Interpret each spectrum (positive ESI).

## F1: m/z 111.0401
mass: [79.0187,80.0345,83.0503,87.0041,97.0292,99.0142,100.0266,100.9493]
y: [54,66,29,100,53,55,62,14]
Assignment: Unassigned. Retention time: 1.3 min.

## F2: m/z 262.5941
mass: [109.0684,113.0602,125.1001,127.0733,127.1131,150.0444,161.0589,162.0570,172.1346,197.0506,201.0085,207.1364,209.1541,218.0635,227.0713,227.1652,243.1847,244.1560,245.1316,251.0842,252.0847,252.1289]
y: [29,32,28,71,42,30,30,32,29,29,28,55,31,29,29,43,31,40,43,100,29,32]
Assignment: Not annotated. Retention time: 2.8 min.

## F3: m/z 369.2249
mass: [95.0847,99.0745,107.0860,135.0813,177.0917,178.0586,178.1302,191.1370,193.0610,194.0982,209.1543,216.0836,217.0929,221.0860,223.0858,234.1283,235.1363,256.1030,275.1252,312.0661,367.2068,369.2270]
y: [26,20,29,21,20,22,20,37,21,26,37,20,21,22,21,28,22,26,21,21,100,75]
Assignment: By mass alone: 135.0813 C9H11O+, 107.0860 C8H11+, 95.0847 C7H11+. Retention time: 3.0 min.

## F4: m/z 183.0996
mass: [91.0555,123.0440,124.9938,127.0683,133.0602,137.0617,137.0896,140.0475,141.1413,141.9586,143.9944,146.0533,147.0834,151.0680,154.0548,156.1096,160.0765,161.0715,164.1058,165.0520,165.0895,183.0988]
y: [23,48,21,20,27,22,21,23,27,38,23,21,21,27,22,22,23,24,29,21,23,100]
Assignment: Best ion formula, uncertain: C6H11N6O+. A better scan would help confirm this. Some main peaks are unassigned, so the spectrum may be mixed. Retention time: 3.0 min.

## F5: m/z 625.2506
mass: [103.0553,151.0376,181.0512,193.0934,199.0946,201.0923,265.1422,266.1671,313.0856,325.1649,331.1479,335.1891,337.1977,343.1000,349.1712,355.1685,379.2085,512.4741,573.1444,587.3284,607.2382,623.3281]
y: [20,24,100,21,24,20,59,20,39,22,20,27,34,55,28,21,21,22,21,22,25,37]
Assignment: Best ion formula, uncertain: C30H41O14+. A better scan would help confirm this. Retention time: 3.6 min.

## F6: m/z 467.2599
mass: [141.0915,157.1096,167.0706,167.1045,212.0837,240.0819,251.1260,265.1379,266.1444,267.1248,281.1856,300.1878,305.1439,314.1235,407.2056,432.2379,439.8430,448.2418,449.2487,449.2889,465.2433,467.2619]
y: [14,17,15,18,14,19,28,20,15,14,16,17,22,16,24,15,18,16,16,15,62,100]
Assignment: Neutral losses: H2O to 449.2487. By mass alone: 141.0915 C8H13O2+. Retention time: 3.6 min.

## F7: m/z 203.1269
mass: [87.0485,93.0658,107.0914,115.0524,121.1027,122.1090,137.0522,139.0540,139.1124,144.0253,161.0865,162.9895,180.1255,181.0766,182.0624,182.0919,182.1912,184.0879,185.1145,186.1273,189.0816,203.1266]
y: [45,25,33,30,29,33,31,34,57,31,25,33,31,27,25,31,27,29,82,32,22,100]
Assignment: Ion formula C10H19O4+; adduct and structure open. A better scan would help confirm this. Some main peaks are unassigned, so the spectrum may be mixed. Retention time: 3.8 min.

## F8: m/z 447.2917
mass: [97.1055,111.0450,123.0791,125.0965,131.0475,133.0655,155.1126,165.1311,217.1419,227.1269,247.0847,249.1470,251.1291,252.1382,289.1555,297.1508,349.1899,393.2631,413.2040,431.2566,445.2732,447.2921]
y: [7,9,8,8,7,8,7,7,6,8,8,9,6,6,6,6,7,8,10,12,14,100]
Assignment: Best ion formula, uncertain: C21H44NaO8+. Another ion of the same compound would help confirm this. Retention time: 4.3 min.

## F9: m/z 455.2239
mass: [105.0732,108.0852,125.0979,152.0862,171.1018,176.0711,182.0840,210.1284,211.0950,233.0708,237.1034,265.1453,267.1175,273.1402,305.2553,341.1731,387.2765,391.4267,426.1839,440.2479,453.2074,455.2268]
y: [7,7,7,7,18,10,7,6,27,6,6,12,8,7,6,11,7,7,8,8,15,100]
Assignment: Best ion formula, uncertain: C21H36NaO9+. Another ion of the same compound would help confirm this. Retention time: 4.5 min.

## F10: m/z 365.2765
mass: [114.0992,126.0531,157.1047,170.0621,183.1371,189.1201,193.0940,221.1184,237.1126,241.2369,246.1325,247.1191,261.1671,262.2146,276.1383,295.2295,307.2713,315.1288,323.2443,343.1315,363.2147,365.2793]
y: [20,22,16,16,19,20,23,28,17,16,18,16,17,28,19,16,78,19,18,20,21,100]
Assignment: Best ion formula, uncertain: C19H38N2NaO3+. A better scan would help confirm this. Retention time: 4.8 min.

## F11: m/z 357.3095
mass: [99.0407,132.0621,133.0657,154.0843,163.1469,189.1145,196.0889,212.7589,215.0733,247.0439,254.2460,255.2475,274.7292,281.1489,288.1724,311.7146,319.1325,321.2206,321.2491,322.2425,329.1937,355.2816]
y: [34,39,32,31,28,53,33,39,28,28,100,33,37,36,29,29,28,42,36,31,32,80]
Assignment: Not annotated. Retention time: 5.2 min.

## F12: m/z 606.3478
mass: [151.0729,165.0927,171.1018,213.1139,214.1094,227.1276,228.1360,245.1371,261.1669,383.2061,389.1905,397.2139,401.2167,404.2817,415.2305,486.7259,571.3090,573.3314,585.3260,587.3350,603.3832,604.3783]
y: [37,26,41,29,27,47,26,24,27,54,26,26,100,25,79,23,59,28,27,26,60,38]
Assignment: Best ion formula, uncertain: C29H52NO12+. Another ion of the same compound would help confirm this. Retention time: 5.3 min.

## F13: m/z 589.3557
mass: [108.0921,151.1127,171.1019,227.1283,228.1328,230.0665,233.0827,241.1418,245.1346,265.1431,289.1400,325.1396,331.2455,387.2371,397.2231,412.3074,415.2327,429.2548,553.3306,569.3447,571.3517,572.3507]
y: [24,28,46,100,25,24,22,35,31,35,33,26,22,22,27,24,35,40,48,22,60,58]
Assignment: By mass alone: 151.1127 C10H15O+. Retention time: 5.6 min.

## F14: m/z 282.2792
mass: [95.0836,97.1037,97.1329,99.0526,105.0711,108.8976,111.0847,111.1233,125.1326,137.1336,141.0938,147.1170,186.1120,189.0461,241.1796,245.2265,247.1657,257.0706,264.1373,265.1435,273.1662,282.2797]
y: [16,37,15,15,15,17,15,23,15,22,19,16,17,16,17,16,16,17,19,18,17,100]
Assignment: Best ion formula, uncertain: C18H36NO+. Some main peaks are unassigned, so the spectrum may be mixed. Retention time: 5.7 min.

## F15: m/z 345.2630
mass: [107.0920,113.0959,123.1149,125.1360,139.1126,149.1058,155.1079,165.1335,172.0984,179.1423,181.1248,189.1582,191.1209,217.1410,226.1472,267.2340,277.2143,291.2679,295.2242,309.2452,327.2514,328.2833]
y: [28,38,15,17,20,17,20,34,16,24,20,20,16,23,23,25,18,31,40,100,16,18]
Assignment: Ion formula C19H37O5+; adduct and structure open. A better scan would help confirm this. Some main peaks are unassigned, so the spectrum may be mixed. Retention time: 5.9 min.

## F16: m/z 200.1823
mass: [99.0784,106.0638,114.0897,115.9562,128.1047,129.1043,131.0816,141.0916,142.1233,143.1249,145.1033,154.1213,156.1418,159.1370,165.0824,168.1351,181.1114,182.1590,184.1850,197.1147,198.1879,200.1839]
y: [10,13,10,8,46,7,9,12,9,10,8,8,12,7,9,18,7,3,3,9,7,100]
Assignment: Unknown. Retention time: 6.0 min.

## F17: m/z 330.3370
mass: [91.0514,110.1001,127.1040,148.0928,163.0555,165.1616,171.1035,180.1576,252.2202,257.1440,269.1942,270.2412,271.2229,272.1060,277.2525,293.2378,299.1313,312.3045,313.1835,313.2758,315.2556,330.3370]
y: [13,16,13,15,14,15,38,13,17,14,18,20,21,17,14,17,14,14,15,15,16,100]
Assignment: Best ion formula, uncertain: C20H44NO2+. Some main peaks are unassigned, so the spectrum may be mixed. Retention time: 6.0 min.

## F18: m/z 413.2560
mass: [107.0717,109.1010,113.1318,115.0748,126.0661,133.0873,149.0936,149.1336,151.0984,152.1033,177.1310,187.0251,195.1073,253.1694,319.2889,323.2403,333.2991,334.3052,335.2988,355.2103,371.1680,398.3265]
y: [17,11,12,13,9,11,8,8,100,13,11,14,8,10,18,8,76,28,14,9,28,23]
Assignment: Neutral losses: SO3 to 333.2991. By mass alone: 113.1318 C8H17+, 109.1010 C8H13+. Retention time: 6.1 min.

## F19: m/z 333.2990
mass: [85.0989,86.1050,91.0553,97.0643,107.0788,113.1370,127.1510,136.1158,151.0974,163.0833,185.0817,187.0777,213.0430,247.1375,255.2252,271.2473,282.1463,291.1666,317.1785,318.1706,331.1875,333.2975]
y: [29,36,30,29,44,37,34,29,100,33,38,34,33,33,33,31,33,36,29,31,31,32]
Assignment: Best ion formula, uncertain: C19H41O4+. A better scan would help confirm this. Some main peaks are unassigned, so the spectrum may be mixed. Retention time: 6.1 min.

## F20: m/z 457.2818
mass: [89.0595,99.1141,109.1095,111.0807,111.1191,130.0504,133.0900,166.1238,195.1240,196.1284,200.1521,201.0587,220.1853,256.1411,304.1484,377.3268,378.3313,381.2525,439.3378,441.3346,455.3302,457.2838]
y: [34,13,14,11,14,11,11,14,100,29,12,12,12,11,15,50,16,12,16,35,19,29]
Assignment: By mass alone: 130.0504 C5H8NO3+, 89.0595 C4H9O2+. Possible markers: 89.0595 (polyethylene glycol unit). Retention time: 6.4 min.

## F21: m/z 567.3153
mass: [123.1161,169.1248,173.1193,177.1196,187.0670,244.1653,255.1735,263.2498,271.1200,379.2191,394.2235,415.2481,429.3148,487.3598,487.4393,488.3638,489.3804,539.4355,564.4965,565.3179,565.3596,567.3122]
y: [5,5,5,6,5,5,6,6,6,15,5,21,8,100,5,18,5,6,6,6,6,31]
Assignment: Best ion formula, uncertain: C28H48NaO10+. Another ion of the same compound would help confirm this. Some main peaks are unassigned, so the spectrum may be mixed. Retention time: 6.4 min.

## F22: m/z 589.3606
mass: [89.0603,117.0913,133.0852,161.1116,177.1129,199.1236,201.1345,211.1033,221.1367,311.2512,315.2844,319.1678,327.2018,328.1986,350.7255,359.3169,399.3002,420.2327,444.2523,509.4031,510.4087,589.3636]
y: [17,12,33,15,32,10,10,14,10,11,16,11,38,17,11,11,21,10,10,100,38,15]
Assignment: Neutral losses: SO3 to 509.4031. By mass alone: 117.0913 C6H13O2+, 89.0603 C4H9O2+. Possible markers: 89.0603 (polyethylene glycol unit). Retention time: 6.5 min.

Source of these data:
Species: Homo sapiens
Mass spectrometer: maXis
Preparation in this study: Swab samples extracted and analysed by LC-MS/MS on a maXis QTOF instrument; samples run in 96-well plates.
Material: skin of right hand
Title: Amazon skin and environmental samples
